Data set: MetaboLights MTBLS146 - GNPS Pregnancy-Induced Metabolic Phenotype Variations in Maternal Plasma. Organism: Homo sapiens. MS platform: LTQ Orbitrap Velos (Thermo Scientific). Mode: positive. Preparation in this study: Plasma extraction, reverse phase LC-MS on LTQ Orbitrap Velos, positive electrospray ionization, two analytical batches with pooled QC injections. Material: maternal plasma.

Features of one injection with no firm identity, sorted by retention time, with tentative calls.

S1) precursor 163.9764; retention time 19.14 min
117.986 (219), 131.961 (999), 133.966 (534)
Probably not a sample metabolite as such: iron adduct ion, FeC3H8O4+. A better scan would help confirm this. Confidence 0.89.

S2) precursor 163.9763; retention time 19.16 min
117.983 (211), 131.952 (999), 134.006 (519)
Reads as inorganic or metal-containing ion. A better scan would help confirm this. Confidence 0.78.

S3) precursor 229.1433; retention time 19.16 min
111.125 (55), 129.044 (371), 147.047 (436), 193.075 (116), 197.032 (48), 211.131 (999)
Best ion formula, uncertain: C12H21O4+. A better scan would help confirm this. Confidence 0.68.
Fragment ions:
211.131 C12H19O3+ (H2O lost)

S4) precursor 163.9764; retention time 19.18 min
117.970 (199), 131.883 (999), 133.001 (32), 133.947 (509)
Reads as inorganic or metal-containing ion. Confidence 0.80.

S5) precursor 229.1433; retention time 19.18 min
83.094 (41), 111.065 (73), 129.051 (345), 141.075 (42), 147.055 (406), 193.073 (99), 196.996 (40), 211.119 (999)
The ion is C12H21O4+. A better scan would help confirm this. Much of the strong signal is not assigned to this ion.

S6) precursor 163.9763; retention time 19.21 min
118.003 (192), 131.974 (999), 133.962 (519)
Reads as inorganic or metal-containing ion. A better scan would help confirm this. Confidence 0.77.

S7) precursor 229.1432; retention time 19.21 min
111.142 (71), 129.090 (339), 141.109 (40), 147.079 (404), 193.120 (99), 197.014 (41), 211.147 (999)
Best ion formula, uncertain: C12H21O4+. A better scan would help confirm this. Much of the strong signal is not assigned to this ion.

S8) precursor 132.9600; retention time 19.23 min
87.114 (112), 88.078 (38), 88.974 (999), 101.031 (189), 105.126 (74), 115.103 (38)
Reads as inorganic or metal-containing ion. A better scan would help confirm this. Confidence 0.78.
